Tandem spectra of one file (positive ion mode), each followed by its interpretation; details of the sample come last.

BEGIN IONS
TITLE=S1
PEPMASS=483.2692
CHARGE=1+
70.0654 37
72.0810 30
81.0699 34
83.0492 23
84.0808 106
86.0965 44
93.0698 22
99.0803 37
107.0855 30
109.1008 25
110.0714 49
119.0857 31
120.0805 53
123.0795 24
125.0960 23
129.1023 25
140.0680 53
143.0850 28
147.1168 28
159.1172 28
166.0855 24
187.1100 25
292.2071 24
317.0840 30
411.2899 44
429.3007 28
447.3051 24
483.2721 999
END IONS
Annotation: By mass alone: 159.1172 C12H15+, 147.1168 C11H15+, 143.0850 C11H11+, 129.1023 C6H13N2O+, 125.0960 C8H13O+, 120.0805 C8H10N+, 119.0857 C9H11+, 109.1008 C8H13+, 107.0855 C8H11+, 93.0698 C7H9+, 86.0965 C5H12N+, 84.0808 C5H10N+, 83.0492 C5H7O+, 81.0699 C6H9+, 72.0810 C4H10N+, 70.0654 C4H8N+. RT 3.5 min.

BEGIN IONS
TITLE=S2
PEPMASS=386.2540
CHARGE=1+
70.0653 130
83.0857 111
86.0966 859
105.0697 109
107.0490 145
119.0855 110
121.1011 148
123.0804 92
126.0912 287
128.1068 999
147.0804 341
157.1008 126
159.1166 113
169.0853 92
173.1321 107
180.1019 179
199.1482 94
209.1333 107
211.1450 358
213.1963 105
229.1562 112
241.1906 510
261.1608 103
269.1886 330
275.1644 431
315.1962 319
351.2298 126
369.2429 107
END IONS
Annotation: Tentative composition C20H36NO6+. This ion alone may not settle the call. RT 3.5 min.
Peak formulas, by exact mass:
83.0857 C6H11+
105.0697 C8H9+
107.0490 C7H7O+
119.0855 C9H11+
121.1011 C9H13+
123.0804 C8H11O+
147.0804 C10H11O+
157.1008 C12H13+
159.1166 C12H15+
169.0853 C9H13O3+
173.1321 C13H17+
180.1019 C10H14NO2+
199.1482 C15H19+
209.1333 C16H17+
269.1886 C19H25O+
275.1644 C17H23O3+
315.1962 C20H27O3+ (H9NO3 lost)

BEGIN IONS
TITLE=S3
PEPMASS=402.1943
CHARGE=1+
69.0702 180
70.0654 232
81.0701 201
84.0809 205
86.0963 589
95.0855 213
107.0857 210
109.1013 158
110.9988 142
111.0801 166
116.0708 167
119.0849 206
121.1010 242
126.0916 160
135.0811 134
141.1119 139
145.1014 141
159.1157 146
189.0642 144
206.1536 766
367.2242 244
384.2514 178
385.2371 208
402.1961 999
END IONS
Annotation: By mass alone: 145.1014 C11H13+, 135.0811 C9H11O+, 126.0916 C7H12NO+, 121.1010 C9H13+, 119.0849 C9H11+, 116.0708 C5H10NO2+, 109.1013 C8H13+, 107.0857 C8H11+, 95.0855 C7H11+, 86.0963 C5H12N+, 84.0809 C5H10N+, 81.0701 C6H9+, 70.0654 C4H8N+, 69.0702 C5H9+. RT 3.5 min.

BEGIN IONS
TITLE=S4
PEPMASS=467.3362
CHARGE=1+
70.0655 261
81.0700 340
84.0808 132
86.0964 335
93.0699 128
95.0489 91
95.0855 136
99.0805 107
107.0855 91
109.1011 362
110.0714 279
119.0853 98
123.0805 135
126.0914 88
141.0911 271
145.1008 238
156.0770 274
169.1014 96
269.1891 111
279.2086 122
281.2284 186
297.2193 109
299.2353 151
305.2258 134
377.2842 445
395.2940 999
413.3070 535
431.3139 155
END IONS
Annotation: Losses from the precursor: 2 H2O to 431.3139. By mass alone: 169.1014 C13H13+, 145.1008 C11H13+, 141.0911 C8H13O2+, 126.0914 C7H12NO+, 123.0805 C8H11O+, 119.0853 C9H11+, 109.1011 C8H13+, 107.0855 C8H11+, 99.0805 C6H11O+, 95.0855 C7H11+, 93.0699 C7H9+, 86.0964 C5H12N+, 84.0808 C5H10N+, 81.0700 C6H9+, 70.0655 C4H8N+. RT 3.4 min.

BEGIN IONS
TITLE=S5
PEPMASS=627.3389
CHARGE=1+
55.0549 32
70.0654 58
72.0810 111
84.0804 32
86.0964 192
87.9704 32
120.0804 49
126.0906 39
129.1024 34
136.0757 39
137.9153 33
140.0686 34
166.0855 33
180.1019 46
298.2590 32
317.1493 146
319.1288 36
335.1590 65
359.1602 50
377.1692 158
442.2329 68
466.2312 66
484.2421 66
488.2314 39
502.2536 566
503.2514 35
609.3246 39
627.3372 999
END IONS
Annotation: C33H47N4O8+; most likely C33H46N4O8 as [M+H]+. No structure assigned. Class: Tetrapyrroles and derivatives. This scan alone may not settle the call. RT 3.5 min.
Peak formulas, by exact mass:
55.0549 C4H7+
70.0654 C4H8N+
72.0810 C4H10N+
84.0804 C5H10N+
86.0964 C5H12N+
120.0804 C8H10N+
126.0906 C7H12NO+
129.1024 C6H13N2O+
136.0757 C8H10NO+
166.0855 C9H12NO2+
180.1019 C10H14NO2+
317.1493 C17H21N2O4+
319.1288 C16H19N2O5+
335.1590 C17H23N2O5+
359.1602 C19H23N2O5+
377.1692 C19H25N2O6+
442.2329 C24H32N3O5+
484.2421 C26H34N3O6+
502.2536 C26H36N3O7+
627.3372 precursor

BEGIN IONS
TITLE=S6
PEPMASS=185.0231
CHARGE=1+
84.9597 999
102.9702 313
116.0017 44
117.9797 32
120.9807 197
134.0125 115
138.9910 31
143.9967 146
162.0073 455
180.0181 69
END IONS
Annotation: Reads as calcium adduct ion (CaC5H9N2O3+). RT 3.5 min.

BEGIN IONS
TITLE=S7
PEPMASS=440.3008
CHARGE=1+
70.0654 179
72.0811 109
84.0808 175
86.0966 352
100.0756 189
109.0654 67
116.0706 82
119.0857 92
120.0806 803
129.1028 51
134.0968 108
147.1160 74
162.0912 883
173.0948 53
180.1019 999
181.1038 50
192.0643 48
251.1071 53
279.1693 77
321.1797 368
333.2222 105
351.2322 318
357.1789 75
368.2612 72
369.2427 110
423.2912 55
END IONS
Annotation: Tentative composition C24H42NO6+. This spectrum alone may not be enough to confirm it. RT 3.4 min.
Peak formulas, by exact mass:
109.0654 C7H9O+
119.0857 C9H11+
147.1160 C11H15+
162.0912 C10H12NO+
180.1019 C10H14NO2+
351.2322 C24H31O2+ (H11NO4 lost)
369.2427 C24H33O3+ (H9NO3 lost)

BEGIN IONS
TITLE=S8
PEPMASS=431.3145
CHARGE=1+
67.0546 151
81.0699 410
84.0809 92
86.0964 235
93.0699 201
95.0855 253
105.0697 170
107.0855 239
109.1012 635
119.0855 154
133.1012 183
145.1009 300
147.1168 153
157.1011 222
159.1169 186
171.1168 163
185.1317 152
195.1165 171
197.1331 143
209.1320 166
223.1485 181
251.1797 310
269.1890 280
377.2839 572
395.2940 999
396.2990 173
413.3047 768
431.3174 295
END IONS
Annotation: Losses from the precursor: H2O to 413.3047, 2 H2O to 395.2940, 3 H2O to 377.2839. By mass alone: 171.1168 C13H15+, 159.1169 C12H15+, 157.1011 C12H13+, 147.1168 C11H15+, 145.1009 C11H13+, 133.1012 C10H13+, 119.0855 C9H11+, 109.1012 C8H13+, 107.0855 C8H11+, 105.0697 C8H9+, 95.0855 C7H11+, 93.0699 C7H9+, 86.0964 C5H12N+, 84.0809 C5H10N+, 81.0699 C6H9+, 67.0546 C5H7+. RT 3.4 min.

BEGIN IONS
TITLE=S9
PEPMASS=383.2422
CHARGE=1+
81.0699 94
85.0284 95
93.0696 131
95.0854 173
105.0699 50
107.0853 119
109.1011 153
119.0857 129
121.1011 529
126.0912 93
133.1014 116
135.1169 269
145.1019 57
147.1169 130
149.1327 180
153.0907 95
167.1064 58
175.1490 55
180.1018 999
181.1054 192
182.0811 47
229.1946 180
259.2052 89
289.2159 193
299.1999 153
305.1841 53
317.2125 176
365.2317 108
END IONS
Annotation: Composition C21H35O6+; not identified further. This ion alone may not settle the call. RT 3.4 min.
Peak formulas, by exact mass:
81.0699 C6H9+
85.0284 C4H5O2+
93.0696 C7H9+
95.0854 C7H11+
105.0699 C8H9+
107.0853 C8H11+
109.1011 C8H13+
119.0857 C9H11+
121.1011 C9H13+
133.1014 C10H13+
135.1169 C10H15+
145.1019 C11H13+
147.1169 C11H15+
149.1327 C11H17+
153.0907 C9H13O2+
167.1064 C10H15O2+
175.1490 C13H19+
229.1946 C17H25+
259.2052 C18H27O+
289.2159 C19H29O2+ (C2H6O4 lost)
299.1999 C20H27O2+ (CH8O4 lost)
317.2125 C20H29O3+ (CH6O3 lost)
365.2317 C21H33O5+ (H2O lost)

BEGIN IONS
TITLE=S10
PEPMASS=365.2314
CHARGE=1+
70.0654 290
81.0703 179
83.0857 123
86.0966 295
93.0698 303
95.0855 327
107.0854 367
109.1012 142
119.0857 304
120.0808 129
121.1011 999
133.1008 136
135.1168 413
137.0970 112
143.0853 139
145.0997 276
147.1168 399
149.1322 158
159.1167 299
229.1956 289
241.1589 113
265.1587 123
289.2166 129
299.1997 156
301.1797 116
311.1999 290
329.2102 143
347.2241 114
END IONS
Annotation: Losses from the precursor: 2 H2O to 329.2102, 3 H2O to 311.1999. By mass alone: 159.1167 C12H15+, 149.1322 C11H17+, 147.1168 C11H15+, 143.0853 C11H11+, 135.1168 C10H15+, 133.1008 C10H13+, 121.1011 C9H13+, 120.0808 C8H10N+, 119.0857 C9H11+, 109.1012 C8H13+, 107.0854 C8H11+, 95.0855 C7H11+, 93.0698 C7H9+, 86.0966 C5H12N+, 83.0857 C6H11+, 81.0703 C6H9+, 70.0654 C4H8N+. RT 3.4 min.

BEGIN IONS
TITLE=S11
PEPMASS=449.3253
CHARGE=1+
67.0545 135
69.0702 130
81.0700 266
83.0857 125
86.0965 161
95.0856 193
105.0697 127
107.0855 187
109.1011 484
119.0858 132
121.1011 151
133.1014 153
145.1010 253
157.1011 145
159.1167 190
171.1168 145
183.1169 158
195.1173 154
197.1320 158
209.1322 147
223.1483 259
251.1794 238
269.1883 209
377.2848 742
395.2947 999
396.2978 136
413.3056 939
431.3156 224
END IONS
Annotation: Losses from the precursor: H2O to 431.3156, 2 H2O to 413.3056, 3 H2O to 395.2947. By mass alone: 171.1168 C13H15+, 159.1167 C12H15+, 157.1011 C12H13+, 145.1010 C11H13+, 133.1014 C10H13+, 121.1011 C9H13+, 119.0858 C9H11+, 109.1011 C8H13+, 107.0855 C8H11+, 105.0697 C8H9+, 95.0856 C7H11+, 86.0965 C5H12N+, 83.0857 C6H11+, 81.0700 C6H9+, 69.0702 C5H9+, 67.0545 C5H7+. RT 3.4 min.

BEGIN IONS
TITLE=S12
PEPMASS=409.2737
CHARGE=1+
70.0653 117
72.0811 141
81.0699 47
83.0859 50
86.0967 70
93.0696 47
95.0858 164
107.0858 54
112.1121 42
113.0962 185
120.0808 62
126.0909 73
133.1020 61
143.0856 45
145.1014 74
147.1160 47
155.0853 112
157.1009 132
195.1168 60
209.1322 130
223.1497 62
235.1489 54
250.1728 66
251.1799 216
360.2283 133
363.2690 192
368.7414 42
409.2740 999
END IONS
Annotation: Losses from the precursor: CH2O2 to 363.2690. By mass alone: 157.1009 C12H13+, 155.0853 C12H11+, 147.1160 C11H15+, 145.1014 C11H13+, 143.0856 C11H11+, 133.1020 C10H13+, 120.0808 C8H10N+, 113.0962 C7H13O+, 112.1121 C7H14N+, 107.0858 C8H11+, 95.0858 C7H11+, 93.0696 C7H9+, 86.0967 C5H12N+, 83.0859 C6H11+, 81.0699 C6H9+, 72.0811 C4H10N+, 70.0653 C4H8N+. RT 3.5 min.

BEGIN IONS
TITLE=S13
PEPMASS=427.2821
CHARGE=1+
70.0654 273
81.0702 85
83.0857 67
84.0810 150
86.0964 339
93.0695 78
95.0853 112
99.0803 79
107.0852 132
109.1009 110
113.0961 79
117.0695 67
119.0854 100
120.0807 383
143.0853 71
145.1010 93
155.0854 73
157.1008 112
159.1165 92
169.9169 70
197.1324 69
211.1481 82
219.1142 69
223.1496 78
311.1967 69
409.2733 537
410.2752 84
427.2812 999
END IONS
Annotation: Losses from the precursor: H2O to 409.2733. By mass alone: 159.1165 C12H15+, 157.1008 C12H13+, 155.0854 C12H11+, 145.1010 C11H13+, 143.0853 C11H11+, 120.0807 C8H10N+, 119.0854 C9H11+, 117.0695 C9H9+, 113.0961 C7H13O+, 109.1009 C8H13+, 107.0852 C8H11+, 95.0853 C7H11+, 93.0695 C7H9+, 86.0964 C5H12N+, 84.0810 C5H10N+, 83.0857 C6H11+, 81.0702 C6H9+, 70.0654 C4H8N+. Tentative formulas, best first: C21H40N4O3P+ (96% of fragment height). RT 3.4 min.

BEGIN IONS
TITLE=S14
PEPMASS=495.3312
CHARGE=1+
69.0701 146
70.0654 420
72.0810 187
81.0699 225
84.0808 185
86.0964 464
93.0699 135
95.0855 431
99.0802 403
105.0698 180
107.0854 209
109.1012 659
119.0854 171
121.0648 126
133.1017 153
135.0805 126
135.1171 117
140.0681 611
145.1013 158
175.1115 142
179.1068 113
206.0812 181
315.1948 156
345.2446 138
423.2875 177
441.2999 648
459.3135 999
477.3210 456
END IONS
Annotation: Losses from the precursor: H2O to 477.3210, 3 H2O to 441.2999. By mass alone: 145.1013 C11H13+, 135.1171 C10H15+, 135.0805 C9H11O+, 133.1017 C10H13+, 121.0648 C8H9O+, 119.0854 C9H11+, 109.1012 C8H13+, 107.0854 C8H11+, 105.0698 C8H9+, 95.0855 C7H11+, 93.0699 C7H9+, 86.0964 C5H12N+, 84.0808 C5H10N+, 81.0699 C6H9+, 72.0810 C4H10N+, 70.0654 C4H8N+, 69.0701 C5H9+. Tentative formulas, best first: C29H43N4O3+ (93% of fragment height). RT 3.4 min.

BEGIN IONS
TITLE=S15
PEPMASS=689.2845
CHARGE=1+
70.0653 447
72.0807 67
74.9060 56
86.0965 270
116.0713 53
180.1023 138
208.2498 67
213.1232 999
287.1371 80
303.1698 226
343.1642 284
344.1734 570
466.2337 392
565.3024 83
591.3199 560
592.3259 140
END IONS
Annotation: By mass alone: 116.0713 C5H10NO2+, 86.0965 C5H12N+, 72.0807 C4H10N+, 70.0653 C4H8N+. RT 3.4 min.

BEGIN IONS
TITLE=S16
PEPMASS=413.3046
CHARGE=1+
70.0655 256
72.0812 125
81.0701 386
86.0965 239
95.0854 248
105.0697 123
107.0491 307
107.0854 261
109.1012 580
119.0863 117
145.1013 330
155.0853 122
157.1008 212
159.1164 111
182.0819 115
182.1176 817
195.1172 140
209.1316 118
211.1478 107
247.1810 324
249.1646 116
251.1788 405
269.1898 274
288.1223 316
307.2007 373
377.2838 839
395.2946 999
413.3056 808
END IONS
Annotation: Losses from the precursor: H2O to 395.2946, 2 H2O to 377.2838. By mass alone: 159.1164 C12H15+, 157.1008 C12H13+, 155.0853 C12H11+, 145.1013 C11H13+, 119.0863 C9H11+, 109.1012 C8H13+, 107.0854 C8H11+, 107.0491 C7H7O+, 105.0697 C8H9+, 95.0854 C7H11+, 86.0965 C5H12N+, 81.0701 C6H9+, 72.0812 C4H10N+, 70.0655 C4H8N+. RT 3.4 min.

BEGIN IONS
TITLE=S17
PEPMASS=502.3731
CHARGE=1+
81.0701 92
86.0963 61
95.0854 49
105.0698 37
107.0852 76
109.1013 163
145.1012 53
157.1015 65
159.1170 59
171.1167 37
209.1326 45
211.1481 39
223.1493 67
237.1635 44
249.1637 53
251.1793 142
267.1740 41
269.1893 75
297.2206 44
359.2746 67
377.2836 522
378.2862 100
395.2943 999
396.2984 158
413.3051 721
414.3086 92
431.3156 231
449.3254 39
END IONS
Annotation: C27H52NO7+; most likely C27H48O7 as [M+NH4]+. No structure assigned. RT 3.4 min.

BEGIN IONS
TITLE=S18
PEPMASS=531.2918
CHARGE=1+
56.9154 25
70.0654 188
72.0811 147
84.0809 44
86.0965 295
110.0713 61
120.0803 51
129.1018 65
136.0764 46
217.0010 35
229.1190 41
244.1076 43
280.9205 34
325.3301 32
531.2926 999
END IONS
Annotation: By mass alone: 136.0764 C8H10NO+, 120.0803 C8H10N+, 86.0965 C5H12N+, 84.0809 C5H10N+, 72.0811 C4H10N+, 70.0654 C4H8N+. RT 3.4 min.

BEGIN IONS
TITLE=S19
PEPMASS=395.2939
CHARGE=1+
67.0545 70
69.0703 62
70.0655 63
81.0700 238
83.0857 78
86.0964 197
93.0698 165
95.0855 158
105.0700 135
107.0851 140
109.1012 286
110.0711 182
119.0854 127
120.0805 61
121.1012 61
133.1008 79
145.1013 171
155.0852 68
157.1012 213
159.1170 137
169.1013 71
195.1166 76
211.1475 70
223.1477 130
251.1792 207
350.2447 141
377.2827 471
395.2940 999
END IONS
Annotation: Losses from the precursor: H2O to 377.2827. By mass alone: 169.1013 C13H13+, 159.1170 C12H15+, 157.1012 C12H13+, 155.0852 C12H11+, 145.1013 C11H13+, 133.1008 C10H13+, 121.1012 C9H13+, 120.0805 C8H10N+, 119.0854 C9H11+, 110.0711 C5H8N3+, 109.1012 C8H13+, 107.0851 C8H11+, 105.0700 C8H9+, 95.0855 C7H11+, 93.0698 C7H9+, 86.0964 C5H12N+, 83.0857 C6H11+, 81.0700 C6H9+, 70.0655 C4H8N+, 69.0703 C5H9+, 67.0545 C5H7+. RT 3.4 min.

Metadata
Species: Rattus norvegicus
Instrument: maXis
Material: feces
Method: C18 reverse-phase LC-MS/MS, positive polarity
Title: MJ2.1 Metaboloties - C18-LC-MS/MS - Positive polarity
Tags: MJ2.1 metabolites
MassIVE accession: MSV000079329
